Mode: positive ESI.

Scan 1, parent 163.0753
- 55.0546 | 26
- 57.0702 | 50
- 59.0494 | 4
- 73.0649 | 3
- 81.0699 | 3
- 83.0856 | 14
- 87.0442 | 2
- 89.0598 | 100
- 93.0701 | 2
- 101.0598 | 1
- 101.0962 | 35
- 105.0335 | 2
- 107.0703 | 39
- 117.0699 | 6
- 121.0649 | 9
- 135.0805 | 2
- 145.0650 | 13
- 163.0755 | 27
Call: The ion is C10H11O2+. Observed at 16.8 min.

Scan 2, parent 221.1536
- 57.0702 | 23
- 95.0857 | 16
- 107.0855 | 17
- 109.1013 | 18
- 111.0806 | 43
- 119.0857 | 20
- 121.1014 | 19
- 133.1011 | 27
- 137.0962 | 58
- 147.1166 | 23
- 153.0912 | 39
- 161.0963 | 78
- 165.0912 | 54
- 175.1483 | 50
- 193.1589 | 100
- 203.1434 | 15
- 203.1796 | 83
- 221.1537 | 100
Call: Likely formula C14H20O2 ([M+H]+, ion C14H21O2+). Confidence 0.78. Observed at 16.8 min.
Assigned peaks: 221.1537: precursor | 203.1434: C14H19O+ (loss of H2O) | 193.1589: C13H21O+ (loss of CO) | 175.1483: C13H19+ (loss of CH2O2) | 165.0912: C10H13O2+ (loss of C4H8) | 161.0963: C11H13O+ (loss of C3H8O) | 153.0912: C9H13O2+ (loss of C5H8) | 147.1166: C11H15+ (loss of C3H6O2) | 137.0962: C9H13O+ (loss of C5H8O) | 133.1011: C10H13+ (loss of C4H8O2) | 121.1014: C9H13+ | 119.0857: C9H11+ | 111.0806: C7H11O+ | 109.1013: C8H13+ | 107.0855: C8H11+ | 95.0857: C7H11+ | 57.0702: C4H9+
Chance of each structure for C14H20O2 [M+H]+: 2,6-Di-tert-butyl-1,4-benzoquinone, CC(C)(C)C1=CC(=O)C=C(C(C)(C)C)C1=O 0.16 | 3,5-Di-tert-butyl-o-benzoquinone, CC(C)(C)C1=CC(=O)C(=O)C(C(C)(C)C)=C1 0.07 | CC(C)(C)C1=CC(=O)C(C(C)(C)C)=CC1=O 0.05 | not listed 0.72

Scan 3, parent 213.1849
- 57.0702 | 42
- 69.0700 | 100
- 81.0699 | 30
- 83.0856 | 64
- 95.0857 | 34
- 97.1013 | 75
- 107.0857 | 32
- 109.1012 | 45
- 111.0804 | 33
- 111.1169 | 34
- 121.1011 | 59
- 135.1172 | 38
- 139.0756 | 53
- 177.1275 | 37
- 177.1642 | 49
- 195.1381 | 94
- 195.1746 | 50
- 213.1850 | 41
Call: Likely formula C13H24O2 ([M+H]+, ion C13H25O2+). Confidence 0.83. Observed at 16.5 min.
Assigned peaks: 213.1850: precursor | 195.1746: C13H23O+ (loss of H2O) | 177.1642: C13H21+ (loss of 2 H2O) | 135.1172: C10H15+ (loss of C3H10O2) | 111.1169: C8H15+ | 111.0804: C7H11O+ | 109.1012: C8H13+ | 107.0857: C8H11+ | 97.1013: C7H13+ | 95.0857: C7H11+ | 83.0856: C6H11+ | 81.0699: C6H9+ | 69.0700: C5H9+ | 57.0702: C4H9+

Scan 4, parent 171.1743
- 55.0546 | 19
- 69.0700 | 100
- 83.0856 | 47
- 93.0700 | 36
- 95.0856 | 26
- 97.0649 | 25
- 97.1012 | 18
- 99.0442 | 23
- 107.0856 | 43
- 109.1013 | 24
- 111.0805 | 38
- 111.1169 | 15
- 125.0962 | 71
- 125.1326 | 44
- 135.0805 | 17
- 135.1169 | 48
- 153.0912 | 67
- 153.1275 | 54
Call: Likely formula C11H22O ([M+H]+, ion C11H23O+). Observed at 16.7 min.

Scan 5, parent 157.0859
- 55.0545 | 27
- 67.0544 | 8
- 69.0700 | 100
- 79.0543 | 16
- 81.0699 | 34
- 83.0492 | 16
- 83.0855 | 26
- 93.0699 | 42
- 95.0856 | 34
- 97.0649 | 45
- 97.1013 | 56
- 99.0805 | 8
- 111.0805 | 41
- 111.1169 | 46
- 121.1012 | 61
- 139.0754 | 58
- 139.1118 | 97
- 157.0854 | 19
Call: Likely formula C8H12O3 ([M+H]+, ion C8H13O3+). Confidence 0.76. Observed at 16.8 min.
Assigned peaks: 157.0854: precursor | 139.0754: C8H11O2+ (loss of H2O) | 111.0805: C7H11O+ (loss of CH2O2) | 99.0805: C6H11O+ (loss of C2H2O2) | 97.0649: C6H9O+ (loss of C2H4O2) | 95.0856: C7H11+ (loss of CH2O3) | 93.0699: C7H9+ (loss of CH2O2 + H2O) | 83.0855: C6H11+ (loss of C2H2O3) | 83.0492: C5H7O+ (loss of C3H6O2) | 81.0699: C6H9+ (loss of C2H4O3) | 79.0543: C6H7+ (loss of C2H6O3) | 69.0700: C5H9+ (loss of C3H4O3) | 67.0544: C5H7+ (loss of C3H6O3) | 55.0545: C4H7+

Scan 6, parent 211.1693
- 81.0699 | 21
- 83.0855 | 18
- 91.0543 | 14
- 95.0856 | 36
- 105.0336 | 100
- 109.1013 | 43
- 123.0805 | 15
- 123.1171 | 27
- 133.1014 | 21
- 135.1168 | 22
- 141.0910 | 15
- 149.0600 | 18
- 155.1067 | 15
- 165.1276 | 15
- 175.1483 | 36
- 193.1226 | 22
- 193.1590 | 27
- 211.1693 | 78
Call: Likely formula C13H22O2 ([M+H]+, ion C13H23O2+). Confidence 0.86. Observed at 16.5 min.
Assigned peaks: 211.1693: precursor | 193.1590: C13H21O+ (loss of H2O) | 175.1483: C13H19+ (loss of 2 H2O) | 165.1276: C11H17O+ (loss of C2H6O) | 155.1067: C9H15O2+ (loss of C4H8) | 141.0910: C8H13O2+ (loss of C5H10) | 135.1168: C10H15+ (loss of C3H8O2) | 133.1014: C10H13+ (loss of C3H10O2) | 123.1171: C9H15+ (loss of C4H8O2) | 123.0805: C8H11O+ (loss of C5H12O) | 109.1013: C8H13+ | 95.0856: C7H11+ | 91.0543: C7H7+ | 83.0855: C6H11+ | 81.0699: C6H9+

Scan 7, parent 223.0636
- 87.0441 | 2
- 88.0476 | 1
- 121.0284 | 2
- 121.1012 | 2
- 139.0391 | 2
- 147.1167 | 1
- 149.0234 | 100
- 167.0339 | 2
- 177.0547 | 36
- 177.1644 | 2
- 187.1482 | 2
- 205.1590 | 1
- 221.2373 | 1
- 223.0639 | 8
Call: Probably not a sample metabolite as such: calcium adduct ion, CaC10H15O3+. Confidence 0.57. Observed at 16.1 min.

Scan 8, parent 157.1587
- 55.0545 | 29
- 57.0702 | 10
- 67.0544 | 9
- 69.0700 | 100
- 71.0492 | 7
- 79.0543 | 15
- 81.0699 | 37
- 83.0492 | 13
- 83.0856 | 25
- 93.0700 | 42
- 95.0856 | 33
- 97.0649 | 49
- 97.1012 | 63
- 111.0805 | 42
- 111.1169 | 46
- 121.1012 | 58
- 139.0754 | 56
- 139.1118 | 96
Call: Likely formula C10H20O ([M+H]+, ion C10H21O+). Observed at 16.6 min.

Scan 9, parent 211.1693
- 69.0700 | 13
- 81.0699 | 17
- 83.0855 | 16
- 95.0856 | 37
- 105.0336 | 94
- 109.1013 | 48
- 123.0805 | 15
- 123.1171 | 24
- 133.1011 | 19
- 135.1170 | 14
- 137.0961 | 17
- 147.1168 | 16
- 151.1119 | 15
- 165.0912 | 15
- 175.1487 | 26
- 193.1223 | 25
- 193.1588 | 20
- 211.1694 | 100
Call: Likely formula C13H22O2 ([M+H]+, ion C13H23O2+). Confidence 0.86. Observed at 16.2 min.
Assigned peaks: 211.1694: precursor | 193.1588: C13H21O+ (loss of H2O) | 175.1487: C13H19+ (loss of 2 H2O) | 151.1119: C10H15O+ (loss of C3H8O) | 147.1168: C11H15+ (loss of C2H8O2) | 137.0961: C9H13O+ (loss of C4H10O) | 135.1170: C10H15+ (loss of C3H8O2) | 133.1011: C10H13+ (loss of C3H10O2) | 123.1171: C9H15+ (loss of C4H8O2) | 123.0805: C8H11O+ (loss of C5H12O) | 109.1013: C8H13+ | 95.0856: C7H11+ | 83.0855: C6H11+ | 81.0699: C6H9+ | 69.0700: C5H9+

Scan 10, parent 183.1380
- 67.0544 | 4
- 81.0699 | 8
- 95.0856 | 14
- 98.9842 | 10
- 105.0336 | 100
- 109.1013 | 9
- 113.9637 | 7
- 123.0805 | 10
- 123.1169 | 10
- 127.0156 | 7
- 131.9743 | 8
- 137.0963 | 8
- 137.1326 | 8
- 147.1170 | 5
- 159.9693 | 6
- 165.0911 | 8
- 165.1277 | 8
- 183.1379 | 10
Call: Likely formula C11H18O2 ([M+H]+, ion C11H19O2+). Much of the strong signal is not assigned to this ion. Observed at 16.5 min.

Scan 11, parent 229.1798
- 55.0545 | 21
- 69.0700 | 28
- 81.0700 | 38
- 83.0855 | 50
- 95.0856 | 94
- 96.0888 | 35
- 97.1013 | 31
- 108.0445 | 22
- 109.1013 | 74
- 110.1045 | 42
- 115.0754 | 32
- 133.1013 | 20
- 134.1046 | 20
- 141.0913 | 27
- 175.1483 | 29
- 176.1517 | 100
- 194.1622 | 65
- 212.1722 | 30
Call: Likely formula C13H24O3 ([M+H]+, ion C13H25O3+). Confidence 0.76. Observed at 16.8 min.
Assigned peaks: 175.1483: C13H19+ (loss of 3 H2O) | 141.0913: C8H13O2+ (loss of C5H12O) | 133.1013: C10H13+ (loss of C3H12O3) | 115.0754: C6H11O2+ | 109.1013: C8H13+ | 97.1013: C7H13+ | 95.0856: C7H11+ | 83.0855: C6H11+ | 81.0700: C6H9+ | 69.0700: C5H9+ | 55.0545: C4H7+

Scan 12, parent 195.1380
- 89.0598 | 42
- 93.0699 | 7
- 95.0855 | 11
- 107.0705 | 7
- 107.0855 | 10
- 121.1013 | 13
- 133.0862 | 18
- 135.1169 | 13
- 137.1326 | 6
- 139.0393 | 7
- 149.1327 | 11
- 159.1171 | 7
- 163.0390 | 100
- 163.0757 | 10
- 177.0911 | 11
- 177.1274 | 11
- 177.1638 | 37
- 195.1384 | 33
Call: Likely formula C12H18O2 ([M+H]+, ion C12H19O2+). Observed at 16.4 min.

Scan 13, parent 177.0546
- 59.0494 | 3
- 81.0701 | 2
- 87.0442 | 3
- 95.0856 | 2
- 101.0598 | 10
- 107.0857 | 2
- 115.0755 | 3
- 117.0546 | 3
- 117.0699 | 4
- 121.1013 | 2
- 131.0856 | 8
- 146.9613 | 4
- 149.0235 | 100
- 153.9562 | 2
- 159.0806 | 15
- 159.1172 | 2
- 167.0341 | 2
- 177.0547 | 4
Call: [M+H-H2O]+ of C10H10O4; a weak lead is Monoethyl phthalate, CCOC(=O)c1ccccc1C(=O)O or something close to it. Confidence 0.61. Observed at 16.8 min.
Assigned peaks: 177.0547: precursor | 149.0235: C8H5O3+ (loss of C2H4)
Chance of each structure for C10H10O4 [M+H-H2O]+: Monoethyl phthalate, CCOC(=O)c1ccccc1C(=O)O 0.27 | not listed 0.73

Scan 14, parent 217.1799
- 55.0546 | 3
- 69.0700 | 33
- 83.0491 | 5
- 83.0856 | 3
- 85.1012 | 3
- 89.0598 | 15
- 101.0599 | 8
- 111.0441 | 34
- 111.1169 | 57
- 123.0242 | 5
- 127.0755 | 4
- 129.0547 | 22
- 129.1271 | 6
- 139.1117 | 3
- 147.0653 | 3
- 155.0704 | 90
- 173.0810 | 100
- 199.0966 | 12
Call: Likely formula C12H24O3 ([M+H]+, ion C12H25O3+). Observed at 16.7 min.

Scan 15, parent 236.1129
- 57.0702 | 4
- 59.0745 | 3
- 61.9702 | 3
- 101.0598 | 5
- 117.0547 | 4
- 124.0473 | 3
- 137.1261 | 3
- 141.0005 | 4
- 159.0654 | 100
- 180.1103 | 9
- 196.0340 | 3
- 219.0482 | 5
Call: [M+NH4]+ of C9H14O6; a weak lead is triacetin, CC(=O)OCC(COC(C)=O)OC(C)=O or something close to it. Confidence 0.62. Observed at 16.5 min.
Assigned peaks: 159.0654: C7H11O4+ (loss of C2H7NO2) | 117.0547: C5H9O3+ | 101.0598: C5H9O2+
Chance of each structure for C9H14O6 [M+NH4]+: triacetin, CC(=O)OCC(COC(C)=O)OC(C)=O 0.38 | 1,1-diacetyloxypropan-2-yl acetate, CC(=O)OC(C)C(OC(C)=O)OC(C)=O 0.08 | not listed 0.54

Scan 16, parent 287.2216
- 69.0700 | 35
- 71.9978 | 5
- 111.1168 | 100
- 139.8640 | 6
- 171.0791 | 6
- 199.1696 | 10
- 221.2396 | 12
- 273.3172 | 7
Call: Likely 2,2,4-Trimethyl-1,3-pentadienol diisobutyrate, CC(C)C(=O)OCC(C)(C)C(OC(=O)C(C)C)C(C)C or a close isomer (C16H30O4, [M+H]+). Likely class: Carboxylic acids and derivatives. Confidence 0.72. Observed at 16.6 min.
Assigned peaks: 199.1696: C12H23O2+ (loss of C4H8O2) | 111.1168: C8H15+ | 69.0700: C5H9+
Chance of each structure for C16H30O4 [M+H]+: 2,2,4-Trimethyl-1,3-pentadienol diisobutyrate, CC(C)C(=O)OCC(C)(C)C(OC(=O)C(C)C)C(C)C 0.45 | not listed 0.55

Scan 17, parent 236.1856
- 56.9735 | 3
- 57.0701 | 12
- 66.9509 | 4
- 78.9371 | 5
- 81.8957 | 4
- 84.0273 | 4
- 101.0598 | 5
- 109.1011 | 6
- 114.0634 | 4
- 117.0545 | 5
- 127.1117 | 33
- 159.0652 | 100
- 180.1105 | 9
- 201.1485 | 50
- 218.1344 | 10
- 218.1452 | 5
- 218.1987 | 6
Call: The ion is C11H26NO4+. Observed at 16.3 min.

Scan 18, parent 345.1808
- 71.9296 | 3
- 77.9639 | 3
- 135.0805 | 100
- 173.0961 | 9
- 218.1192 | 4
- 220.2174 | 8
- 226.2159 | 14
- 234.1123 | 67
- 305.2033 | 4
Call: Best ion formula, uncertain: C19H25N2O4+. Confidence 0.73. Observed at 16.6 min.
Assigned peaks: 234.1123: C13H16NO3+ | 173.0961: C12H13O+ | 135.0805: C9H11O+

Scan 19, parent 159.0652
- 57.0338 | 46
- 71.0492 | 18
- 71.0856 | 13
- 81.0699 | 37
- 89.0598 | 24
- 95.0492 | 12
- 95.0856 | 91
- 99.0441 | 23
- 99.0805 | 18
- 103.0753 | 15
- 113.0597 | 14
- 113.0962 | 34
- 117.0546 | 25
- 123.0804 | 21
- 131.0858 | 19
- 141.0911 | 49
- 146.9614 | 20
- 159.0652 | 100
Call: Likely formula C7H10O4 ([M+H]+, ion C7H11O4+). Confidence 0.84. Observed at 16.6 min.
Assigned peaks: 159.0652: precursor | 117.0546: C5H9O3+ (loss of C2H2O) | 113.0597: C6H9O2+ (loss of CH2O2) | 103.0753: C5H11O2+ (loss of C2O2) | 99.0441: C5H7O2+ (loss of C2H4O2) | 95.0492: C6H7O+ (loss of CH2O2 + H2O) | 89.0598: C4H9O2+ (loss of C3H2O2) | 81.0699: C6H9+ (loss of CH2O4) | 71.0856: C5H11+ (loss of C2O4) | 71.0492: C4H7O+ (loss of C3H4O3) | 57.0338: C3H5O+

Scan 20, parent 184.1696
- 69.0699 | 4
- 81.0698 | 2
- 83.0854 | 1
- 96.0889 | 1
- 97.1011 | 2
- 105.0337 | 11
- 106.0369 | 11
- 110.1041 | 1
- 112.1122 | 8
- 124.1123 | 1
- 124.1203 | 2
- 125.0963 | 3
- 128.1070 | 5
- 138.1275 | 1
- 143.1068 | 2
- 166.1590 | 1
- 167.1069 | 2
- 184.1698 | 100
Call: Likely formula C11H21NO ([M+H]+, ion C11H22NO+). Observed at 16.4 min.

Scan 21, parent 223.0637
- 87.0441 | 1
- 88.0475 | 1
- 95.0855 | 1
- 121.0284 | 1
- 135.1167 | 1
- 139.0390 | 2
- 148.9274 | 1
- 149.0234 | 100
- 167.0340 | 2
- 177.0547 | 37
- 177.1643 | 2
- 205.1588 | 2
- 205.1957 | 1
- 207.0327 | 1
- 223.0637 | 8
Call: Probably not a sample metabolite as such: calcium adduct ion, CaC10H15O3+. Confidence 0.57. Observed at 16.5 min.

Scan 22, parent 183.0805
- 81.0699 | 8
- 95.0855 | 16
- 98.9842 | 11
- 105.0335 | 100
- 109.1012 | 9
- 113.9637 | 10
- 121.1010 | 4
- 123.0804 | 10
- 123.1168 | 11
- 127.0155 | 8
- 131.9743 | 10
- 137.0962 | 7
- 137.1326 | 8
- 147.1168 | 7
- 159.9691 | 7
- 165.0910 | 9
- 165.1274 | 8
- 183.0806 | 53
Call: [M+H]+ of C13H10O; a weak lead is Benzophenone, O=C(c1ccccc1)c1ccccc1 or something close to it. Confidence 0.50. Observed at 16.6 min.
Assigned peaks: 183.0806: precursor | 105.0335: C7H5O+ (loss of C6H6)
Chance of each structure for C13H10O [M+H]+: Benzophenone, O=C(c1ccccc1)c1ccccc1 0.36 | not listed 0.64

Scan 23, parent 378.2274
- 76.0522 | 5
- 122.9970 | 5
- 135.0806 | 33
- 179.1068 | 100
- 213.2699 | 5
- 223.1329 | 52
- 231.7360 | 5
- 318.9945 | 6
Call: Likely CC(C)(c1ccc(OCCO)cc1)c1ccc(OCCOCCO)cc1 (C21H28O5, [M+NH4]+). Confidence 0.81. Observed at 16.7 min.
Assigned peaks: 223.1329: C13H19O3+ (piece *C(C)(C)c1ccc(OCCOCCO)cc1) | 179.1068: C11H15O2+ (piece *C(C)(C)c1ccc(OCCO)cc1) | 135.0806: C9H11O+
Chance of each structure for C21H28O5 [M+NH4]+: CC(C)(c1ccc(OCCO)cc1)c1ccc(OCCOCCO)cc1 0.81 | not listed 0.19

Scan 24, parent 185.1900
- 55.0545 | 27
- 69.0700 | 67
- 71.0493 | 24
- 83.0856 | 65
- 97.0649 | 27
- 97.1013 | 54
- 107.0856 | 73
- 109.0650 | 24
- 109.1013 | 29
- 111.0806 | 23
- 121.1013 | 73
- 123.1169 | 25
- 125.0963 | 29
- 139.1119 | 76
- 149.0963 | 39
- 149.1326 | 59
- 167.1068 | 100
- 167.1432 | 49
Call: Likely formula C12H24O ([M+H]+, ion C12H25O+). Much of the strong signal is not assigned to this ion. Observed at 16.5 min.

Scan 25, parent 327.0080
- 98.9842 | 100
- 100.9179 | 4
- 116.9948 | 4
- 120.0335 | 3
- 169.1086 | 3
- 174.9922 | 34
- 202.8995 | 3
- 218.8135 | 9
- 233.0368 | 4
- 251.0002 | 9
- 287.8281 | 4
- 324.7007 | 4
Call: Best ion formula, uncertain: C9H19Cl3O4P+. Likely class: Organic phosphoric acids and derivatives. Confidence 0.88. Observed at 16.1 min.
Chance of each structure for C9H18Cl3O4P [M+H]+: Tris(1-chloro-2-propyl)phosphate, CC(CCl)OP(=O)(OC(C)CCl)OC(C)CCl 0.30 | Tris(2-chloropropyl) phosphate, CC(Cl)COP(=O)(OCC(C)Cl)OCC(C)Cl 0.04 | not listed 0.66

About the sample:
Sample metadata: run type: blank; method: laboratory 24
Project: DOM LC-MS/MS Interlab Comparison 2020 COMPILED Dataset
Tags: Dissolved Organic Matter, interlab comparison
